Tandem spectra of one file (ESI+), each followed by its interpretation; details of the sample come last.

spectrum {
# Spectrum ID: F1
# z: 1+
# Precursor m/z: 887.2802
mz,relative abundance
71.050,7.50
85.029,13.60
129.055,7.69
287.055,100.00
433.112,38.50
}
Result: [M+H]+ of C39H50O23; a weak lead is Astrasikokioside I, CC1OC(OCC2OC(Oc3c(-c4ccc(O)cc4)oc4cc(OC5OC(C)C(O)C(O)C5O)cc(O)c4c3=O)C(OC3OC(C)C(O)C(O)C3O)C(O)C2O)C(O)C(O)C1O or something close to it. Class: Flavonoids. tR 119 s.
Peak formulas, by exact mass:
  71.050 C4H7O+
  85.029 C4H5O2+
  129.055 C6H9O3+
  287.055 C15H11O6+
  433.112 C21H21O10+
Candidates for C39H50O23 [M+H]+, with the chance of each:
  0.27 Astrasikokioside I, CC1OC(OCC2OC(Oc3c(-c4ccc(O)cc4)oc4cc(OC5OC(C)C(O)C(O)C5O)cc(O)c4c3=O)C(OC3OC(C)C(O)C(O)C3O)C(O)C2O)C(O)C(O)C1O
  0.07 Kaempferol 3-isorhamninoside-7-rhamnoside, CC1OC(Oc2cc(O)c3c(=O)c(OC4OC(COC5OC(C)C(OC6OC(C)C(O)C(O)C6O)C(O)C5O)C(O)C(O)C4O)c(-c4ccc(O)cc4)oc3c2)C(O)C(O)C1O
  0.04 CC1OC(Oc2cc(O)c3c(=O)c(OC4OC(COC5OC(C)C(O)C(O)C5OC5OC(C)C(O)C(O)C5O)C(O)C(O)C4O)c(-c4ccc(O)cc4)oc3c2)C(O)C(O)C1O
  0.62 none of these

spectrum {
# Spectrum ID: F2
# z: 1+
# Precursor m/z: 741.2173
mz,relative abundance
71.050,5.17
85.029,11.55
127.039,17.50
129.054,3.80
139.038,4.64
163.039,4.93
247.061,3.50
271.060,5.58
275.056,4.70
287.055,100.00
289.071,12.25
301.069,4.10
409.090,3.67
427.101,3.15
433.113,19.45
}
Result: By mass alone: 127.039 C6H7O3+, 85.029 C4H5O2+, 71.050 C4H7O+. tR 119 s.

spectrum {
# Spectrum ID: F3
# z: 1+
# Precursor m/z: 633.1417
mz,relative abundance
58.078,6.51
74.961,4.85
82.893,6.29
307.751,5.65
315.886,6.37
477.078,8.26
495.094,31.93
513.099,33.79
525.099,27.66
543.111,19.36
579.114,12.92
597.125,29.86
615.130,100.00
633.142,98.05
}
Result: Ion formula C27H30NaO16+; adduct and structure open. A better scan would help confirm this. tR 119 s.
Peak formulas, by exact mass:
  495.094 C25H19O11+
  513.099 C23H22NaO12+
  543.111 C24H24NaO13+
  633.142 C27H30NaO16+ precursor

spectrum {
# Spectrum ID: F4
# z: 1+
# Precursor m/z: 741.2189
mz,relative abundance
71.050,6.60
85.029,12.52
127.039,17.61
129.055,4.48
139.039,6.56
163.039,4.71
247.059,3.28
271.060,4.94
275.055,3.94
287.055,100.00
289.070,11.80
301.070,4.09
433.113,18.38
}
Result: By mass alone: 139.039 C7H7O3+, 127.039 C6H7O3+, 85.029 C4H5O2+, 71.050 C4H7O+. tR 120 s.

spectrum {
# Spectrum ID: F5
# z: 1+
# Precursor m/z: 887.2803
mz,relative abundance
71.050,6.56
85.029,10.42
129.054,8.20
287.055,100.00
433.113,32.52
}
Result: [M+H]+ of C39H50O23; a weak lead is Astrasikokioside I, CC1OC(OCC2OC(Oc3c(-c4ccc(O)cc4)oc4cc(OC5OC(C)C(O)C(O)C5O)cc(O)c4c3=O)C(OC3OC(C)C(O)C(O)C3O)C(O)C2O)C(O)C(O)C1O or something close to it. Class: Flavonoids. tR 120 s.
Peak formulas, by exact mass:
  71.050 C4H7O+
  85.029 C4H5O2+
  129.054 C6H9O3+
  287.055 C15H11O6+
  433.113 C21H21O10+
Candidates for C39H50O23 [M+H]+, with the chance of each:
  0.27 Astrasikokioside I, CC1OC(OCC2OC(Oc3c(-c4ccc(O)cc4)oc4cc(OC5OC(C)C(O)C(O)C5O)cc(O)c4c3=O)C(OC3OC(C)C(O)C(O)C3O)C(O)C2O)C(O)C(O)C1O
  0.07 Kaempferol 3-isorhamninoside-7-rhamnoside, CC1OC(Oc2cc(O)c3c(=O)c(OC4OC(COC5OC(C)C(OC6OC(C)C(O)C(O)C6O)C(O)C5O)C(O)C(O)C4O)c(-c4ccc(O)cc4)oc3c2)C(O)C(O)C1O
  0.04 CC1OC(Oc2cc(O)c3c(=O)c(OC4OC(COC5OC(C)C(O)C(O)C5OC5OC(C)C(O)C(O)C5O)C(O)C(O)C4O)c(-c4ccc(O)cc4)oc3c2)C(O)C(O)C1O
  0.62 none of these

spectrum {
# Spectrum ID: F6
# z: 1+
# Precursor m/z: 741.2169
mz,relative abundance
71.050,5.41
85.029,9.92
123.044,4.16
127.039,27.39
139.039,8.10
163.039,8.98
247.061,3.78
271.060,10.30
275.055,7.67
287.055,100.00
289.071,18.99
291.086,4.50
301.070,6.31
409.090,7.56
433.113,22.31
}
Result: Candidate ion formulas, none certain: C33H42O17P+, score 0.09. By mass alone: 127.039 C6H7O3+, 85.029 C4H5O2+, 71.050 C4H7O+. tR 121 s.

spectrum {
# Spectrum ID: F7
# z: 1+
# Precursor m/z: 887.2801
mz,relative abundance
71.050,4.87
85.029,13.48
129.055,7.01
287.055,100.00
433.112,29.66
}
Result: [M+H]+ of C39H50O23; a weak lead is Astrasikokioside I, CC1OC(OCC2OC(Oc3c(-c4ccc(O)cc4)oc4cc(OC5OC(C)C(O)C(O)C5O)cc(O)c4c3=O)C(OC3OC(C)C(O)C(O)C3O)C(O)C2O)C(O)C(O)C1O or something close to it. Class: Flavonoids. tR 121 s.
Peak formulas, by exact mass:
  71.050 C4H7O+
  85.029 C4H5O2+
  129.055 C6H9O3+
  287.055 C15H11O6+
  433.112 C21H21O10+
Candidates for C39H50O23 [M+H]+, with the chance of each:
  0.27 Astrasikokioside I, CC1OC(OCC2OC(Oc3c(-c4ccc(O)cc4)oc4cc(OC5OC(C)C(O)C(O)C5O)cc(O)c4c3=O)C(OC3OC(C)C(O)C(O)C3O)C(O)C2O)C(O)C(O)C1O
  0.07 Kaempferol 3-isorhamninoside-7-rhamnoside, CC1OC(Oc2cc(O)c3c(=O)c(OC4OC(COC5OC(C)C(OC6OC(C)C(O)C(O)C6O)C(O)C5O)C(O)C(O)C4O)c(-c4ccc(O)cc4)oc3c2)C(O)C(O)C1O
  0.04 CC1OC(Oc2cc(O)c3c(=O)c(OC4OC(COC5OC(C)C(O)C(O)C5OC5OC(C)C(O)C(O)C5O)C(O)C(O)C4O)c(-c4ccc(O)cc4)oc3c2)C(O)C(O)C1O
  0.62 none of these

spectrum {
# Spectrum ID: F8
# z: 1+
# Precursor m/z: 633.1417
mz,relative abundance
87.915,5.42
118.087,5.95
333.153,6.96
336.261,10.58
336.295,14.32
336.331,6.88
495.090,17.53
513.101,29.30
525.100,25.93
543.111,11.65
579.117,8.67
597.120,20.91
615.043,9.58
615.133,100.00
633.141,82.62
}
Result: [M+Na]+ of C27H30O16; probably Luteolin 6-C-glucoside 8-C-arabinoside, O=c1cc(-c2ccc(O)c(O)c2)oc2c(C3OC(CO)C(O)C(O)C3O)c(O)c(C3OC(CO)C(O)C(O)C3O)c(O)c12 or a near isomer. tR 121 s.
Peak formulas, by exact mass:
  495.090 C23H20NaO11+
  513.101 C23H22NaO12+
  525.100 C24H22NaO12+
  543.111 C24H24NaO13+
  615.133 C27H28NaO15+
  633.141 C27H30NaO16+ precursor
Candidates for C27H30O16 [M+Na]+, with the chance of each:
  0.35 Luteolin 6-C-glucoside 8-C-arabinoside, O=c1cc(-c2ccc(O)c(O)c2)oc2c(C3OC(CO)C(O)C(O)C3O)c(O)c(C3OC(CO)C(O)C(O)C3O)c(O)c12
  0.65 none of these

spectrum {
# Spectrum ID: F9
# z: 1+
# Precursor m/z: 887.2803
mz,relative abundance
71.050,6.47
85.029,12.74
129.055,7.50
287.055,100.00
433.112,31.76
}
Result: [M+H]+ of C39H50O23; a weak lead is Astrasikokioside I, CC1OC(OCC2OC(Oc3c(-c4ccc(O)cc4)oc4cc(OC5OC(C)C(O)C(O)C5O)cc(O)c4c3=O)C(OC3OC(C)C(O)C(O)C3O)C(O)C2O)C(O)C(O)C1O or something close to it. Class: Flavonoids. tR 121 s.
Peak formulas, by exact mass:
  71.050 C4H7O+
  85.029 C4H5O2+
  129.055 C6H9O3+
  287.055 C15H11O6+
  433.112 C21H21O10+
Candidates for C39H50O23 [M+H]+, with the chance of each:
  0.27 Astrasikokioside I, CC1OC(OCC2OC(Oc3c(-c4ccc(O)cc4)oc4cc(OC5OC(C)C(O)C(O)C5O)cc(O)c4c3=O)C(OC3OC(C)C(O)C(O)C3O)C(O)C2O)C(O)C(O)C1O
  0.07 Kaempferol 3-isorhamninoside-7-rhamnoside, CC1OC(Oc2cc(O)c3c(=O)c(OC4OC(COC5OC(C)C(OC6OC(C)C(O)C(O)C6O)C(O)C5O)C(O)C(O)C4O)c(-c4ccc(O)cc4)oc3c2)C(O)C(O)C1O
  0.04 CC1OC(Oc2cc(O)c3c(=O)c(OC4OC(COC5OC(C)C(O)C(O)C5OC5OC(C)C(O)C(O)C5O)C(O)C(O)C4O)c(-c4ccc(O)cc4)oc3c2)C(O)C(O)C1O
  0.62 none of these

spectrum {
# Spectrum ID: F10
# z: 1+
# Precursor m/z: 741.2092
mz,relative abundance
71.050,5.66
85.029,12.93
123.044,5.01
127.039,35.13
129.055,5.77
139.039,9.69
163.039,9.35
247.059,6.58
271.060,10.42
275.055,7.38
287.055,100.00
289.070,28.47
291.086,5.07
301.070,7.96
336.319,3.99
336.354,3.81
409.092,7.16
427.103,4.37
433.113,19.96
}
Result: By mass alone: 129.055 C6H9O3+, 127.039 C6H7O3+, 123.044 C7H7O2+, 85.029 C4H5O2+, 71.050 C4H7O+. tR 122 s.

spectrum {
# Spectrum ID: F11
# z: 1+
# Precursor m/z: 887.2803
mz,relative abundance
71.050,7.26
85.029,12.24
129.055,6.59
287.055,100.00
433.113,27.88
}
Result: [M+H]+ of C39H50O23; a weak lead is Astrasikokioside I, CC1OC(OCC2OC(Oc3c(-c4ccc(O)cc4)oc4cc(OC5OC(C)C(O)C(O)C5O)cc(O)c4c3=O)C(OC3OC(C)C(O)C(O)C3O)C(O)C2O)C(O)C(O)C1O or something close to it. tR 122 s.
Peak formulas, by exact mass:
  71.050 C4H7O+
  85.029 C4H5O2+
  129.055 C6H9O3+
  287.055 C15H11O6+
  433.113 C21H21O10+
Candidates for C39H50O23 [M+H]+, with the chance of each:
  0.27 Astrasikokioside I, CC1OC(OCC2OC(Oc3c(-c4ccc(O)cc4)oc4cc(OC5OC(C)C(O)C(O)C5O)cc(O)c4c3=O)C(OC3OC(C)C(O)C(O)C3O)C(O)C2O)C(O)C(O)C1O
  0.07 Kaempferol 3-isorhamninoside-7-rhamnoside, CC1OC(Oc2cc(O)c3c(=O)c(OC4OC(COC5OC(C)C(OC6OC(C)C(O)C(O)C6O)C(O)C5O)C(O)C(O)C4O)c(-c4ccc(O)cc4)oc3c2)C(O)C(O)C1O
  0.04 CC1OC(Oc2cc(O)c3c(=O)c(OC4OC(COC5OC(C)C(O)C(O)C5OC5OC(C)C(O)C(O)C5O)C(O)C(O)C4O)c(-c4ccc(O)cc4)oc3c2)C(O)C(O)C1O
  0.62 none of these

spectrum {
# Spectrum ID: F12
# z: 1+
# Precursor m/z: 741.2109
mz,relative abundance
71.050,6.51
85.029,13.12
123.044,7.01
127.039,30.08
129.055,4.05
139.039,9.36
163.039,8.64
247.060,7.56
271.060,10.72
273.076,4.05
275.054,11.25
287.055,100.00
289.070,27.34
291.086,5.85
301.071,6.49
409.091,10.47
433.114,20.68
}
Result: By mass alone: 139.039 C7H7O3+, 127.039 C6H7O3+, 85.029 C4H5O2+, 71.050 C4H7O+. tR 122 s.

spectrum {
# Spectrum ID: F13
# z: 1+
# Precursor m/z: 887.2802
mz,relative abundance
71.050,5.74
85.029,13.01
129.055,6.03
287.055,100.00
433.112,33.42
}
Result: [M+H]+ of C39H50O23; a weak lead is Astrasikokioside I, CC1OC(OCC2OC(Oc3c(-c4ccc(O)cc4)oc4cc(OC5OC(C)C(O)C(O)C5O)cc(O)c4c3=O)C(OC3OC(C)C(O)C(O)C3O)C(O)C2O)C(O)C(O)C1O or something close to it. Class: Flavonoids. tR 123 s.
Peak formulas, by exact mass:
  71.050 C4H7O+
  85.029 C4H5O2+
  129.055 C6H9O3+
  287.055 C15H11O6+
  433.112 C21H21O10+
Candidates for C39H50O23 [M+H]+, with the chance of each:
  0.27 Astrasikokioside I, CC1OC(OCC2OC(Oc3c(-c4ccc(O)cc4)oc4cc(OC5OC(C)C(O)C(O)C5O)cc(O)c4c3=O)C(OC3OC(C)C(O)C(O)C3O)C(O)C2O)C(O)C(O)C1O
  0.07 Kaempferol 3-isorhamninoside-7-rhamnoside, CC1OC(Oc2cc(O)c3c(=O)c(OC4OC(COC5OC(C)C(OC6OC(C)C(O)C(O)C6O)C(O)C5O)C(O)C(O)C4O)c(-c4ccc(O)cc4)oc3c2)C(O)C(O)C1O
  0.04 CC1OC(Oc2cc(O)c3c(=O)c(OC4OC(COC5OC(C)C(O)C(O)C5OC5OC(C)C(O)C(O)C5O)C(O)C(O)C4O)c(-c4ccc(O)cc4)oc3c2)C(O)C(O)C1O
  0.62 none of these

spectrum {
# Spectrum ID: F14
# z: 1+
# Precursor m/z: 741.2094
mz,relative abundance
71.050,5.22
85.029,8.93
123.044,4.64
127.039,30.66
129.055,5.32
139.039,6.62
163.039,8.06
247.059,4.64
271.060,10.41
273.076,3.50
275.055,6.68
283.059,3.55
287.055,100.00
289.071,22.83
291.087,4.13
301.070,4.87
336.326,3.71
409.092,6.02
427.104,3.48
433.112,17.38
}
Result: By mass alone: 129.055 C6H9O3+, 127.039 C6H7O3+, 85.029 C4H5O2+, 71.050 C4H7O+. tR 123 s.

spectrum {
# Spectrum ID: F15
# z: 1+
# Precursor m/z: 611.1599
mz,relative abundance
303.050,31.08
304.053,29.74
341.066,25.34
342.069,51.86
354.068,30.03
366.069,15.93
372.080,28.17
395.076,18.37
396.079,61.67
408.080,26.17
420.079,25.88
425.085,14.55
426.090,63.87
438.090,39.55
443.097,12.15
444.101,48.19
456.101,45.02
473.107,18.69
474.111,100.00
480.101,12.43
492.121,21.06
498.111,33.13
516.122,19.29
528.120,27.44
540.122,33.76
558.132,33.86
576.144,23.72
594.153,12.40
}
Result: Ion formula C27H31O16+; adduct and structure open. A better scan would help confirm this. tR 123 s.

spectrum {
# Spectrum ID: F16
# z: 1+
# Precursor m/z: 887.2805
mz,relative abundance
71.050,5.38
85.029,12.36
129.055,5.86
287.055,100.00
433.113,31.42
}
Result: [M+H]+ of C39H50O23; a weak lead is Astrasikokioside I, CC1OC(OCC2OC(Oc3c(-c4ccc(O)cc4)oc4cc(OC5OC(C)C(O)C(O)C5O)cc(O)c4c3=O)C(OC3OC(C)C(O)C(O)C3O)C(O)C2O)C(O)C(O)C1O or something close to it. Class: Flavonoids. tR 124 s.
Peak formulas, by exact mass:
  71.050 C4H7O+
  85.029 C4H5O2+
  129.055 C6H9O3+
  287.055 C15H11O6+
  433.113 C21H21O10+
Candidates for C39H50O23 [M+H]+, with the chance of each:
  0.27 Astrasikokioside I, CC1OC(OCC2OC(Oc3c(-c4ccc(O)cc4)oc4cc(OC5OC(C)C(O)C(O)C5O)cc(O)c4c3=O)C(OC3OC(C)C(O)C(O)C3O)C(O)C2O)C(O)C(O)C1O
  0.07 Kaempferol 3-isorhamninoside-7-rhamnoside, CC1OC(Oc2cc(O)c3c(=O)c(OC4OC(COC5OC(C)C(OC6OC(C)C(O)C(O)C6O)C(O)C5O)C(O)C(O)C4O)c(-c4ccc(O)cc4)oc3c2)C(O)C(O)C1O
  0.04 CC1OC(Oc2cc(O)c3c(=O)c(OC4OC(COC5OC(C)C(O)C(O)C5OC5OC(C)C(O)C(O)C5O)C(O)C(O)C4O)c(-c4ccc(O)cc4)oc3c2)C(O)C(O)C1O
  0.62 none of these

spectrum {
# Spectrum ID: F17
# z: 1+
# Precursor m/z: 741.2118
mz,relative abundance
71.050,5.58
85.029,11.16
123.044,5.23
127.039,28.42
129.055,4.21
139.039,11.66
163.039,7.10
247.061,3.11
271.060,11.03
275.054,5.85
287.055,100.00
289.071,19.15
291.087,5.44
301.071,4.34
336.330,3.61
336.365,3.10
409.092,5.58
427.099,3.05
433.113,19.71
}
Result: By mass alone: 127.039 C6H7O3+, 123.044 C7H7O2+, 85.029 C4H5O2+, 71.050 C4H7O+. tR 124 s.

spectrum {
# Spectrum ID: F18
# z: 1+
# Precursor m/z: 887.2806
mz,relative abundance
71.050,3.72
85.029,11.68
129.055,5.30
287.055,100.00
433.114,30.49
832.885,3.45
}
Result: [M+H]+ of C39H50O23; a weak lead is Astrasikokioside I, CC1OC(OCC2OC(Oc3c(-c4ccc(O)cc4)oc4cc(OC5OC(C)C(O)C(O)C5O)cc(O)c4c3=O)C(OC3OC(C)C(O)C(O)C3O)C(O)C2O)C(O)C(O)C1O or something close to it. Class: Flavonoids. tR 125 s.
Peak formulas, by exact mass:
  85.029 C4H5O2+
  129.055 C6H9O3+
  287.055 C15H11O6+
  433.114 C21H21O10+
Candidates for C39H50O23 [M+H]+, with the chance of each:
  0.27 Astrasikokioside I, CC1OC(OCC2OC(Oc3c(-c4ccc(O)cc4)oc4cc(OC5OC(C)C(O)C(O)C5O)cc(O)c4c3=O)C(OC3OC(C)C(O)C(O)C3O)C(O)C2O)C(O)C(O)C1O
  0.07 Kaempferol 3-isorhamninoside-7-rhamnoside, CC1OC(Oc2cc(O)c3c(=O)c(OC4OC(COC5OC(C)C(OC6OC(C)C(O)C(O)C6O)C(O)C5O)C(O)C(O)C4O)c(-c4ccc(O)cc4)oc3c2)C(O)C(O)C1O
  0.04 CC1OC(Oc2cc(O)c3c(=O)c(OC4OC(COC5OC(C)C(O)C(O)C5OC5OC(C)C(O)C(O)C5O)C(O)C(O)C4O)c(-c4ccc(O)cc4)oc3c2)C(O)C(O)C1O
  0.62 none of these

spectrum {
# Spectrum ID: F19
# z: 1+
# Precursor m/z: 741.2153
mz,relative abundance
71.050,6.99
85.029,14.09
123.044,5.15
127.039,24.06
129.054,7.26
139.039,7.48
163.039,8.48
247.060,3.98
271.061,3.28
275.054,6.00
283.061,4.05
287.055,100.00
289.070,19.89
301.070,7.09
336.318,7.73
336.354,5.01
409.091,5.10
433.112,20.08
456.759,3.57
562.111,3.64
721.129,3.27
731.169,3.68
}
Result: Candidate ion formulas, none certain: C33H42O17P+, score 0.34; C38H38NaO14+, score 0.13. By mass alone: 127.039 C6H7O3+, 123.044 C7H7O2+, 85.029 C4H5O2+, 71.050 C4H7O+. tR 125 s.

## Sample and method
Organism: Amorpha fruticosa
Instrument: Orbitrap Fusion
Setting: botanical garden, adult live plants
Title: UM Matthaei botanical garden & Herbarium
